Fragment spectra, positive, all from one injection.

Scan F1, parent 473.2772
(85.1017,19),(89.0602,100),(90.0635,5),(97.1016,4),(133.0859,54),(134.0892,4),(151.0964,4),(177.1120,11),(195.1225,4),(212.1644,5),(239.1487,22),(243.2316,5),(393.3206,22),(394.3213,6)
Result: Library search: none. No confident formula. Mass differences fit SO3 to 393.3206. Low-mass fragments fit 133.0859 C6H13O3+, 89.0602 C4H9O2+, 85.1017 C6H13+. RT 5.1 min.

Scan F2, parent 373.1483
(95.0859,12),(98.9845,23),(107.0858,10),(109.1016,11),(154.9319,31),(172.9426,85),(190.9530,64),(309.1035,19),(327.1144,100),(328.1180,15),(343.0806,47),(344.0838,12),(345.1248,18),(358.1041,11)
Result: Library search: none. No confident formula. Low-mass fragments fit 109.1016 C8H13+, 107.0858 C8H11+, 95.0859 C7H11+. RT 4.7 min.

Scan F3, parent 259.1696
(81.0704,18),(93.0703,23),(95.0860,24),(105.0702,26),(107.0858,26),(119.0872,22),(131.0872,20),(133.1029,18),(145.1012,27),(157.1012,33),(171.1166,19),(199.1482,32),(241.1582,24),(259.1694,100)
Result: Tentative composition C17H23O2+. RT 4.0 min.
Peaks:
259.1694 precursor
241.1582 C17H21O+ (H2O lost)
199.1482 C15H19+ (C2H4O2 lost)
171.1166 C13H15+ (C4H8O2 lost)
157.1012 C12H13+
145.1012 C11H13+
107.0858 C8H11+
105.0702 C8H9+
95.0860 C7H11+
93.0703 C7H9+
81.0704 C6H9+

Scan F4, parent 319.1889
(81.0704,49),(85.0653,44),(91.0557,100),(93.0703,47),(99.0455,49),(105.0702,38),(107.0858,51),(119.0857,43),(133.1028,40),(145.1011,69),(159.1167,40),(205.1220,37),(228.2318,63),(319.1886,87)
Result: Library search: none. No confident formula. Low-mass fragments fit 159.1167 C12H15+, 145.1011 C11H13+, 119.0857 C9H11+, 107.0858 C8H11+, 105.0702 C8H9+, 93.0703 C7H9+, 85.0653 C5H9O+, 81.0704 C6H9+. RT 4.0 min.

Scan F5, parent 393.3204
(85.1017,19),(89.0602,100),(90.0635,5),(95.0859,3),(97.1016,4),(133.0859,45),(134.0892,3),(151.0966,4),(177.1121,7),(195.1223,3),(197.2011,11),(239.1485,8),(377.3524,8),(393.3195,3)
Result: [M+H]+ of C21H44O6; a weak lead is 2-[2-[2-[2-(2-undecoxyethoxy)ethoxy]ethoxy]ethoxy]ethanol, CCCCCCCCCCCOCCOCCOCCOCCOCCO or something close to it. Class: Organooxygen compounds. RT 5.1 min.
Candidates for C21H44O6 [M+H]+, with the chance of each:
2-[2-[2-[2-(2-undecoxyethoxy)ethoxy]ethoxy]ethoxy]ethanol, CCCCCCCCCCCOCCOCCOCCOCCOCCO (0.50)
CCCCCCCCC(C)COCCOCCOCCOCCOCCO (0.04)
CCCCCCCC(C)CCOCCOCCOCCOCCOCCO (0.03)
CCCCCCC(C)CCCOCCOCCOCCOCCOCCO (0.03)
not listed (0.40)
Peaks:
393.3195 precursor
239.1485 C10H23O6+
85.1017 C6H13+

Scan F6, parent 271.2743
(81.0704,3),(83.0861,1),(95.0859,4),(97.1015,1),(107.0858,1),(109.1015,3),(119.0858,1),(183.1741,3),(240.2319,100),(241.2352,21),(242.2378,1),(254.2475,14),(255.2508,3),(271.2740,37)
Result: [M+H]+ of C16H34N2O; a weak lead is N-[3-(methylamino)propyl]dodecanamide, CCCCCCCCCCCC(=O)NCCCNC or something close to it. RT 4.5 min.
Candidates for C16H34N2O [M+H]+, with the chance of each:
N-[3-(methylamino)propyl]dodecanamide, CCCCCCCCCCCC(=O)NCCCNC (0.65)
not listed (0.35)
Peaks:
271.2740 precursor
254.2475 C16H32NO+ (NH3 lost)
240.2319 C15H30NO+ (CH5N lost)

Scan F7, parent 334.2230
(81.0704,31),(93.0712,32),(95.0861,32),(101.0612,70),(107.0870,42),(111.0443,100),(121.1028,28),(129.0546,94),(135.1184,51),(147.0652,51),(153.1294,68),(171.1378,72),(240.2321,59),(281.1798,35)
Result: Composition C16H32NO6+; not identified further. This scan alone may not settle the call. RT 4.3 min.

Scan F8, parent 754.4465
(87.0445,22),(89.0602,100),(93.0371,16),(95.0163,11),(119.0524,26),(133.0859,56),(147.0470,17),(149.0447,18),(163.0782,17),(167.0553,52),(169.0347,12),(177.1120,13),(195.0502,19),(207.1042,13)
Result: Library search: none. No confident formula. Low-mass fragments fit 149.0447 C5H9O5+, 133.0859 C6H13O3+, 89.0602 C4H9O2+, 87.0445 C4H7O2+. RT 4.2 min.

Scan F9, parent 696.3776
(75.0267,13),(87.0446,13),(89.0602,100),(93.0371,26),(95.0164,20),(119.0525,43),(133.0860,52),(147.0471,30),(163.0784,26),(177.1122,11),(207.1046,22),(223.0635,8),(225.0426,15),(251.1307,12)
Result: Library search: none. Tentative formulas, best first: C36H58NO10S+ (94% of fragment height). If C36H58NO10S+: fragment formulas: 225.0426 C7H13O6S+, 223.0635 C8H15O5S+, 207.1046 C9H19O3S+, 163.0784 C7H15O2S+, 147.0471 C6H11O2S+, 119.0525 C5H11OS+, 95.0164 C2H7O2S+, 93.0371 C3H9OS+, 87.0446 C4H7O2+, 75.0267 C3H7S+. RT 4.9 min.

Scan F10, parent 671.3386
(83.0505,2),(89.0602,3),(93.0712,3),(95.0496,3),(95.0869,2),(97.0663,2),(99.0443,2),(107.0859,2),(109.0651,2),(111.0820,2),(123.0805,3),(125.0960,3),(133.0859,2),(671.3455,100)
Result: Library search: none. No confident formula. Low-mass fragments fit 133.0859 C6H13O3+, 125.0960 C8H13O+, 109.0651 C7H9O+, 107.0859 C8H11+, 99.0443 C5H7O2+, 95.0496 C6H7O+, 89.0602 C4H9O2+. RT 4.1 min.

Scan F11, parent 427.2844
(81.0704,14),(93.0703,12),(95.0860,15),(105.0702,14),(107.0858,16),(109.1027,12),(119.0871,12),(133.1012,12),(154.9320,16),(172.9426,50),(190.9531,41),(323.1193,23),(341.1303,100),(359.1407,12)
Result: Likely formula C27H38O4 ([M+H]+, ion C27H39O4+). Some main peaks are unassigned, so the spectrum may be mixed. RT 4.9 min.

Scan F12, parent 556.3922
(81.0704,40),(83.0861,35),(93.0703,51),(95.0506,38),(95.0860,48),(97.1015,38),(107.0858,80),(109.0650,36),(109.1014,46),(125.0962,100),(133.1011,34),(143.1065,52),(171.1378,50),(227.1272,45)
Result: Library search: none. No confident formula. Low-mass fragments fit 143.1065 C8H15O2+, 133.1011 C10H13+, 125.0962 C8H13O+, 109.1014 C8H13+, 109.0650 C7H9O+, 107.0858 C8H11+, 97.1015 C7H13+, 95.0860 C7H11+, 93.0703 C7H9+, 83.0861 C6H11+, 81.0704 C6H9+. RT 4.6 min.

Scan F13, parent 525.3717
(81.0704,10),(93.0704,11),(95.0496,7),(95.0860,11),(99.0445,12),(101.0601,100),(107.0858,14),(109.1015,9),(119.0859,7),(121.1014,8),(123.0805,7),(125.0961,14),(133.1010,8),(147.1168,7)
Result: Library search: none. Tentative formulas, best first: C37H49O2+ (100% of fragment height). If C37H49O2+: fragments: 147.1168 C11H15+, 133.1010 C10H13+, 125.0961 C8H13O+, 121.1014 C9H13+, 119.0859 C9H11+, 109.1015 C8H13+, 107.0858 C8H11+, 101.0601 C5H9O2+, 99.0445 C5H7O2+, 95.0860 C7H11+, 95.0496 C6H7O+, 93.0704 C7H9+, 81.0704 C6H9+. RT 4.7 min.

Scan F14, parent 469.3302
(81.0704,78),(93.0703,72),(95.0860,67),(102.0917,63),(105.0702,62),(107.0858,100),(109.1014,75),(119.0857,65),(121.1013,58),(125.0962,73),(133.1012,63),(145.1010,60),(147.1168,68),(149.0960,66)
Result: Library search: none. Tentative formulas, best first: C22H49N2O6S+ (96% of fragment height). Low-mass fragments fit 149.0960 C10H13O+, 147.1168 C11H15+, 145.1010 C11H13+, 133.1012 C10H13+, 125.0962 C8H13O+, 121.1013 C9H13+, 119.0857 C9H11+, 109.1014 C8H13+, 107.0858 C8H11+, 105.0702 C8H9+, 102.0917 C5H12NO+, 95.0860 C7H11+, 93.0703 C7H9+, 81.0704 C6H9+. RT 4.1 min.

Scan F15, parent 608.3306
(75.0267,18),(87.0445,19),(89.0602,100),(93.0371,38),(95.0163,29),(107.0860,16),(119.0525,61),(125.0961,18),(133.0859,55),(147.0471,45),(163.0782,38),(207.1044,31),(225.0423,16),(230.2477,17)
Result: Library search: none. No confident formula. Low-mass fragments fit 133.0859 C6H13O3+, 125.0961 C8H13O+, 107.0860 C8H11+, 89.0602 C4H9O2+, 87.0445 C4H7O2+. RT 4.9 min.

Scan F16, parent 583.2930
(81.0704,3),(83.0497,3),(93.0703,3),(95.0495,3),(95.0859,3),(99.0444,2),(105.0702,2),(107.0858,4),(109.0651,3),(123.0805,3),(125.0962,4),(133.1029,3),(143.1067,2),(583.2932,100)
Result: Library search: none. No confident formula. Low-mass fragments fit 143.1067 C8H15O2+, 125.0962 C8H13O+, 109.0651 C7H9O+, 107.0858 C8H11+, 105.0702 C8H9+, 99.0444 C5H7O2+, 95.0859 C7H11+, 95.0495 C6H7O+, 93.0703 C7H9+, 83.0497 C5H7O+, 81.0704 C6H9+. RT 4.1 min.

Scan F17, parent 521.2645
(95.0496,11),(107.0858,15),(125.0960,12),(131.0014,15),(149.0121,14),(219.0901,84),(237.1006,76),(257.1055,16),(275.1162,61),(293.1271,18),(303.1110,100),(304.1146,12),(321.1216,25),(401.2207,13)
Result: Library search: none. No confident formula. Low-mass fragments fit 125.0960 C8H13O+, 107.0858 C8H11+, 95.0496 C6H7O+. RT 3.9 min.

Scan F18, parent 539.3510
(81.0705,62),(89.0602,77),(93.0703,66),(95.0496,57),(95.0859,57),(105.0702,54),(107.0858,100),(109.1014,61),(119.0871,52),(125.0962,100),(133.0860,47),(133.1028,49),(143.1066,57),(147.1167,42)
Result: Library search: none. No confident formula. Low-mass fragments fit 147.1167 C11H15+, 143.1066 C8H15O2+, 133.0860 C6H13O3+, 125.0962 C8H13O+, 109.1014 C8H13+, 107.0858 C8H11+, 105.0702 C8H9+, 95.0859 C7H11+, 95.0496 C6H7O+, 93.0703 C7H9+, 89.0602 C4H9O2+, 81.0705 C6H9+. RT 4.7 min.

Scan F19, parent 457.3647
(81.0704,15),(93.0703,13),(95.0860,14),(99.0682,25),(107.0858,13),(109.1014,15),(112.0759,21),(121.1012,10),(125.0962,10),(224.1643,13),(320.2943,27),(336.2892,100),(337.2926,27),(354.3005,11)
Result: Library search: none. Tentative formulas, best first: C25H49N2O5+ (93% of fragment height). Low-mass fragments fit 125.0962 C8H13O+, 121.1012 C9H13+, 112.0759 C6H10NO+, 109.1014 C8H13+, 107.0858 C8H11+, 95.0860 C7H11+, 93.0703 C7H9+, 81.0704 C6H9+. RT 4.7 min.

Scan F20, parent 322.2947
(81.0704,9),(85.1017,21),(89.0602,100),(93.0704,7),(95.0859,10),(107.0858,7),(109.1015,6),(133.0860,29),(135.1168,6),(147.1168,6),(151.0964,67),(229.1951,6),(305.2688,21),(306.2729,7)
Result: [M+NH4]+ of C17H36O4; a weak lead is 2-[2-(2-undecoxyethoxy)ethoxy]ethanol, CCCCCCCCCCCOCCOCCOCCO or something close to it. Class: Organooxygen compounds. RT 5.0 min.
Candidates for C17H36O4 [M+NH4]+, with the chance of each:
2-[2-(2-undecoxyethoxy)ethoxy]ethanol, CCCCCCCCCCCOCCOCCOCCO (0.65)
2-[2-[2-(9-methyldecoxy)ethoxy]ethoxy]ethanol, CC(C)CCCCCCCCOCCOCCOCCO (0.07)
not listed (0.28)
Peaks:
305.2688 C17H37O4+ (NH3 lost)
151.0964 C6H15O4+
147.1168 C11H15+
135.1168 C10H15+
109.1015 C8H13+
107.0858 C8H11+
95.0859 C7H11+
93.0704 C7H9+
85.1017 C6H13+
81.0704 C6H9+

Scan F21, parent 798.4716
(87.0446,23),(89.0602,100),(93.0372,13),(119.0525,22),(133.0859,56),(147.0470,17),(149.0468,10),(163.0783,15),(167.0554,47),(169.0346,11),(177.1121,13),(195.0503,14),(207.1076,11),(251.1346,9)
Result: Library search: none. No confident formula. Low-mass fragments fit 133.0859 C6H13O3+, 89.0602 C4H9O2+, 87.0446 C4H7O2+. RT 4.2 min.

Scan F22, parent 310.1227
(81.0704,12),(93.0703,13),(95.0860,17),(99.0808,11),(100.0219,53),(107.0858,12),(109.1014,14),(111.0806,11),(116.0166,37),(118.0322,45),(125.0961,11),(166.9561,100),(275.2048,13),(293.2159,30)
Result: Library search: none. No confident formula. Low-mass fragments fit 125.0961 C8H13O+, 111.0806 C7H11O+, 109.1014 C8H13+, 107.0858 C8H11+, 99.0808 C6H11O+, 95.0860 C7H11+, 93.0703 C7H9+, 81.0704 C6H9+. RT 4.2 min.

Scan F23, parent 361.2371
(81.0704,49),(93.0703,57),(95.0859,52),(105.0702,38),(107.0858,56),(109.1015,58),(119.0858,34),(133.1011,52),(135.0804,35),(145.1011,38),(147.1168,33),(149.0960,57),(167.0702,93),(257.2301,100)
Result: Composition C22H33O4+; not identified further. RT 4.0 min.
Peaks:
167.0702 C9H11O3+
149.0960 C10H13O+
147.1168 C11H15+
145.1011 C11H13+
135.0804 C9H11O+
133.1011 C10H13+
119.0858 C9H11+
109.1015 C8H13+
107.0858 C8H11+
105.0702 C8H9+
95.0859 C7H11+
93.0703 C7H9+
81.0704 C6H9+

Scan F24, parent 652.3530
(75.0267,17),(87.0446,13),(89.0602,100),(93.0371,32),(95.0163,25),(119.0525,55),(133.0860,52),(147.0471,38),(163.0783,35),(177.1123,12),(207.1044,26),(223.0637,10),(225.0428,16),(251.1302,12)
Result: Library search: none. No confident formula. Low-mass fragments fit 133.0860 C6H13O3+, 89.0602 C4H9O2+, 87.0446 C4H7O2+. RT 4.9 min.

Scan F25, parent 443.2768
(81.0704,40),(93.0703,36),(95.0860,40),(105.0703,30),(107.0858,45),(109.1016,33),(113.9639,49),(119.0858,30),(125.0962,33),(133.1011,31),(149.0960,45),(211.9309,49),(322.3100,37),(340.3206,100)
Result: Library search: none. No confident formula. Low-mass fragments fit 149.0960 C10H13O+, 133.1011 C10H13+, 125.0962 C8H13O+, 119.0858 C9H11+, 109.1016 C8H13+, 107.0858 C8H11+, 105.0703 C8H9+, 95.0860 C7H11+, 93.0703 C7H9+, 81.0704 C6H9+. RT 4.9 min.

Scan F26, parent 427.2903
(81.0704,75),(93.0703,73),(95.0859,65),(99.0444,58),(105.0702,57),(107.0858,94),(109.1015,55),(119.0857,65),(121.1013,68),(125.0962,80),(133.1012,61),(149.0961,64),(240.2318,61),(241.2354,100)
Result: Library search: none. No confident formula. Low-mass fragments fit 149.0961 C10H13O+, 133.1012 C10H13+, 125.0962 C8H13O+, 121.1013 C9H13+, 119.0857 C9H11+, 109.1015 C8H13+, 107.0858 C8H11+, 105.0702 C8H9+, 99.0444 C5H7O2+, 95.0859 C7H11+, 93.0703 C7H9+, 81.0704 C6H9+. RT 4.3 min.

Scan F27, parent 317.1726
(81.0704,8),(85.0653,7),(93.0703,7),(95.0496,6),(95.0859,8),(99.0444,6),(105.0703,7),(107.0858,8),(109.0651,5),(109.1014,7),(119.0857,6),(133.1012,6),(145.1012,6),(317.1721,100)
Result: Tentative composition C17H26NaO4+. RT 3.9 min.
Peaks:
317.1721 precursor
145.1012 C11H13+
133.1012 C10H13+
119.0857 C9H11+
109.1014 C8H13+
109.0651 C7H9O+
107.0858 C8H11+
105.0703 C8H9+
99.0444 C5H7O2+
95.0859 C7H11+
95.0496 C6H7O+
93.0703 C7H9+
85.0653 C5H9O+
81.0704 C6H9+

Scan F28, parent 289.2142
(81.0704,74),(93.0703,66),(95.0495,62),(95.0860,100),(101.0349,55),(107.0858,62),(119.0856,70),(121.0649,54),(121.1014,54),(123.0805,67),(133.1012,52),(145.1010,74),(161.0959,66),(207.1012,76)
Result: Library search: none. No confident formula. Low-mass fragments fit 145.1010 C11H13+, 121.1014 C9H13+, 107.0858 C8H11+, 101.0349 C3H5N2O2+, 95.0860 C7H11+, 95.0495 C6H7O+, 93.0703 C7H9+, 81.0704 C6H9+. RT 4.3 min.

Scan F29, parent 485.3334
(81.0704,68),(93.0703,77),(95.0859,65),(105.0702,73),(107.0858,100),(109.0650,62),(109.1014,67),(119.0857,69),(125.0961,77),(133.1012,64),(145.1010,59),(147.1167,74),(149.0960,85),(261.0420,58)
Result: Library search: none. Tentative formulas, best first: C24H45N4O6+ (91% of fragment height). Low-mass fragments fit 149.0960 C10H13O+, 147.1167 C11H15+, 145.1010 C11H13+, 133.1012 C10H13+, 125.0961 C8H13O+, 119.0857 C9H11+, 109.1014 C8H13+, 109.0650 C7H9O+, 107.0858 C8H11+, 105.0702 C8H9+, 95.0859 C7H11+, 93.0703 C7H9+, 81.0704 C6H9+. RT 4.0 min.

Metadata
Listed for the study as a whole: Homo sapiens, environmental samples
Mass spectrometer: Orbitrap (Q-Exactive)
Preparation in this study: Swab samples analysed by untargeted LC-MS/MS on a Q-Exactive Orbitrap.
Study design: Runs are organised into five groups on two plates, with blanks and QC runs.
Material: swab
